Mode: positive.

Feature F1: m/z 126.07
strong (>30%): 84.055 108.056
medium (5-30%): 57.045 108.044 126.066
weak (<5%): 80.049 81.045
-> Formula: undetermined. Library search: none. RT = 7.2 min

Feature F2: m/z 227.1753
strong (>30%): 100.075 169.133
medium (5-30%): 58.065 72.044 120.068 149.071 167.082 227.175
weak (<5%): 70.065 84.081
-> By mass alone: 169.133 C9H17N2O+, 100.075 C5H10NO+, 72.044 C3H6NO+, 58.065 C3H8N+. Formula: undetermined. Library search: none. RT = 7.2 min

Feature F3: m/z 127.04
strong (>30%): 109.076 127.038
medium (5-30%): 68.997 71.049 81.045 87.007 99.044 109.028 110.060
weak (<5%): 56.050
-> By mass alone: 99.044 C5H7O2+, 87.007 C3H3O3+, 71.049 C4H7O+. Formula: undetermined. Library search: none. RT = 7.2 min

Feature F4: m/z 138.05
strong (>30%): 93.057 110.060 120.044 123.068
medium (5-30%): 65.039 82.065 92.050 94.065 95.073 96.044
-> By mass alone: 65.039 C5H5+. Formula: undetermined. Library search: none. RT = 7.2 min

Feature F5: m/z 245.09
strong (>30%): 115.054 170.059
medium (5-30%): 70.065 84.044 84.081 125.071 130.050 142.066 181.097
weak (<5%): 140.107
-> By mass alone: 130.050 C5H8NO3+, 125.071 C6H9N2O+, 115.054 C9H7+, 84.081 C5H10N+, 84.044 C4H6NO+, 70.065 C4H8N+. Formula: undetermined. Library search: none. RT = 7.1 min

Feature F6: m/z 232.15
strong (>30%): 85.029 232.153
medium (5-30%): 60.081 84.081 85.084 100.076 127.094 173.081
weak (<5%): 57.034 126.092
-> By mass alone: 84.081 C5H10N+, 60.081 C3H10N+. Formula: undetermined. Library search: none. RT = 7.2 min

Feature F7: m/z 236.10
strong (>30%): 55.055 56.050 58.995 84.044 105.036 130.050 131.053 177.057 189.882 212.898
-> By mass alone: 130.050 C5H8NO3+, 84.044 C4H6NO+, 56.050 C3H6N+, 55.055 C4H7+. Formula: undetermined. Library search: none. RT = 7.1 min

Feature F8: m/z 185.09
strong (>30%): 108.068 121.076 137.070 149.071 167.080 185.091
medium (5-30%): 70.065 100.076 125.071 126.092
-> By mass alone: 125.071 C6H9N2O+, 100.076 C5H10NO+, 70.065 C4H8N+. Formula: undetermined. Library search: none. RT = 7.2 min

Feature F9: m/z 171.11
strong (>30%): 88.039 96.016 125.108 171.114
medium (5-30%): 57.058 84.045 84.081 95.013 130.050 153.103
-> Formula: undetermined. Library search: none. RT = 7.3 min

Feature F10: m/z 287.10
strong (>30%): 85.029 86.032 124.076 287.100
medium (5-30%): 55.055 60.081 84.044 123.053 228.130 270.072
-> By mass alone: 124.076 C7H10NO+, 85.029 C4H5O2+, 84.044 C4H6NO+, 60.081 C3H10N+, 55.055 C4H7+. Formula: undetermined. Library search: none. RT = 7.1 min

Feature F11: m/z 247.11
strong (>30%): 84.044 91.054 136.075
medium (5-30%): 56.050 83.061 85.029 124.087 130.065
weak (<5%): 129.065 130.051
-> By mass alone: 130.065 C9H8N+, 91.054 C7H7+, 85.029 C4H5O2+, 84.044 C4H6NO+, 83.061 C4H7N2+, 56.050 C3H6N+. Formula: undetermined. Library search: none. RT = 7.1 min

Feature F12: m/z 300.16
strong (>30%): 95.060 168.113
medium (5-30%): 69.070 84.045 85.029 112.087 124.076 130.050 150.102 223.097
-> By mass alone: 168.113 C8H14N3O+, 130.050 C5H8NO3+, 124.076 C7H10NO+, 112.087 C5H10N3+, 95.060 C5H7N2+, 85.029 C4H5O2+, 84.045 C4H6NO+, 69.070 C5H9+. Formula: undetermined. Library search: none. RT = 7.2 min

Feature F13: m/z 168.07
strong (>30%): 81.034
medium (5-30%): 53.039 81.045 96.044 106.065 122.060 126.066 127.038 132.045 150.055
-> By mass alone: 106.065 C7H8N+. Formula: undetermined. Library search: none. RT = 7.3 min

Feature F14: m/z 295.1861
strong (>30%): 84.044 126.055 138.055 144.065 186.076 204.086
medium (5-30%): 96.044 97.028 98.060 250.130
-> By mass alone: 84.044 C4H6NO+. Formula: undetermined. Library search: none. RT = 7.2 min

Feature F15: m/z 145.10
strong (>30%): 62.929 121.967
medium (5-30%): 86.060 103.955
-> Likely inorganic or metal-containing ion. Estimated probability 0.80. RT = 7.2 min

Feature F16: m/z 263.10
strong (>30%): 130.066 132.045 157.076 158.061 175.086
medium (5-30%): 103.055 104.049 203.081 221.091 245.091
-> By mass alone: 104.049 C7H6N+, 103.055 C8H7+. Formula: undetermined. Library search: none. RT = 7.2 min

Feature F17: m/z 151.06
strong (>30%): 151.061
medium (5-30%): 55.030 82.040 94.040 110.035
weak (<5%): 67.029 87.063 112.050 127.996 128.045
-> By mass alone: 110.035 C4H4N3O+, 94.040 C4H4N3+, 82.040 C3H4N3+, 67.029 C3H3N2+, 55.030 C2H3N2+. Formula: undetermined. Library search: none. RT = 7.3 min

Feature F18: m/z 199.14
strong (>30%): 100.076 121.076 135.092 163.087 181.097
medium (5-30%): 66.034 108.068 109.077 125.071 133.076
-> Possibly a dimer of the ion at 100.076. Formula: undetermined. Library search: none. RT = 7.2 min

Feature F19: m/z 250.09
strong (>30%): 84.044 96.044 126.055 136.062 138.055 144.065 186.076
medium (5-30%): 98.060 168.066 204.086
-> By mass alone: 144.065 C6H10NO3+, 138.055 C7H8NO2+, 136.062 C5H6N5+, 126.055 C6H8NO2+, 98.060 C5H8NO+, 96.044 C5H6NO+, 84.044 C4H6NO+. Formula: undetermined. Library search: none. RT = 7.2 min

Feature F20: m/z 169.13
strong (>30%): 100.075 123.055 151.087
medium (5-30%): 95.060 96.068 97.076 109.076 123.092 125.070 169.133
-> By mass alone: 95.060 C5H7N2+. Formula: undetermined. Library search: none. RT = 7.3 min

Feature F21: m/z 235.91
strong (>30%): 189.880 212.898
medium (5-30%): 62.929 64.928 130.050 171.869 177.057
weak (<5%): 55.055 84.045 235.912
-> Likely inorganic or metal-containing ion. This scan alone may not settle the call. Estimated probability 0.78. RT = 7.2 min

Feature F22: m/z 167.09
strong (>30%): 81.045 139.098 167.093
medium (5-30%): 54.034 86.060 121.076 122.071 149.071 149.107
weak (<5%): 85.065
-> By mass alone: 86.060 C4H8NO+, 54.034 C3H4N+. Formula: undetermined. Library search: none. RT = 7.1 min

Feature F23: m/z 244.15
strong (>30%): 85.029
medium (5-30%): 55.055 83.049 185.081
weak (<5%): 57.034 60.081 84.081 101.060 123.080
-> By mass alone: 55.055 C4H7+. Formula: undetermined. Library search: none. RT = 7.3 min

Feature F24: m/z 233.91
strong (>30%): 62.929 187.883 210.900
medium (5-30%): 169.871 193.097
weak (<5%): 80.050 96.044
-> Likely inorganic or metal-containing ion. Estimated probability 0.80. RT = 7.2 min

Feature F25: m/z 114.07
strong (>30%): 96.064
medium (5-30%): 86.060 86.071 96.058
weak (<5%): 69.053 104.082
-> Formula: undetermined. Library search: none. RT = 7.2 min

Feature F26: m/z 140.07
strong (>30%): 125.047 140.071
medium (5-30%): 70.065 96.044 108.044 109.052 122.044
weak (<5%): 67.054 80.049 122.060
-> By mass alone: 122.060 C7H8NO+, 108.044 C6H6NO+, 96.044 C5H6NO+, 80.049 C5H6N+, 70.065 C4H8N+, 67.054 C5H7+. Formula: undetermined. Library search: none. RT = 7.2 min

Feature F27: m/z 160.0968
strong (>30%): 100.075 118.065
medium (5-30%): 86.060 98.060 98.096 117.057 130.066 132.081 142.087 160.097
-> By mass alone: 142.087 C7H12NO2+, 100.075 C5H10NO+, 98.096 C6H12N+, 98.060 C5H8NO+, 86.060 C4H8NO+. Formula: undetermined. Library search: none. RT = 7.1 min

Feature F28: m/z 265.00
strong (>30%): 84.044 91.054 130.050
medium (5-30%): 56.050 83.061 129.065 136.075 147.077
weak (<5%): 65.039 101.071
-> By mass alone: 56.050 C3H6N+. Formula: undetermined. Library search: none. RT = 7.1 min

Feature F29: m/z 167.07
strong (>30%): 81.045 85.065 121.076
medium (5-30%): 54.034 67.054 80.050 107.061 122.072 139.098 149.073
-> By mass alone: 122.072 C6H8N3+, 121.076 C7H9N2+, 107.061 C6H7N2+, 85.065 C5H9O+, 67.054 C5H7+. Formula: undetermined. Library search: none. RT = 7.3 min

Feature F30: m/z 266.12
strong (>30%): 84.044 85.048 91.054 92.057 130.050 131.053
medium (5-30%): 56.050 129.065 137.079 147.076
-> By mass alone: 91.054 C7H7+, 84.044 C4H6NO+, 56.050 C3H6N+. Formula: undetermined. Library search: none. RT = 7.1 min

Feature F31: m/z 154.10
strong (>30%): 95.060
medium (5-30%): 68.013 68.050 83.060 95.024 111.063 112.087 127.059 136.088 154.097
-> Formula: undetermined. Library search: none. RT = 7.3 min

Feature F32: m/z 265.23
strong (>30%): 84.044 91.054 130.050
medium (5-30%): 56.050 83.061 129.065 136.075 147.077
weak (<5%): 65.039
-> By mass alone: 56.050 C3H6N+. Formula: undetermined. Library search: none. RT = 7.2 min

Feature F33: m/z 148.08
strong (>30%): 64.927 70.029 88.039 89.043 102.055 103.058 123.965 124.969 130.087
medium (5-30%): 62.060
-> Ion formula probably C5H11N2O3+. The selected precursor is its M+1 isotope peak. RT = 7.3 min

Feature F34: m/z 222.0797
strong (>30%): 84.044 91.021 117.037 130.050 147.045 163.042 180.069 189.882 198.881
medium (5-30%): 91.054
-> By mass alone: 130.050 C5H8NO3+, 91.054 C7H7+, 84.044 C4H6NO+. Formula: undetermined. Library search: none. RT = 7.2 min

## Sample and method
Sample origin: Homo sapiens
MS platform: Q Exactive
Sample metadata: material: urine; method: pHILIC, Q Exactive, positive mode MS/MS; clinical group: resistant hypertension patients; extract: chloroform/methanol/water (1:3:1); smoking: Smoker
Title: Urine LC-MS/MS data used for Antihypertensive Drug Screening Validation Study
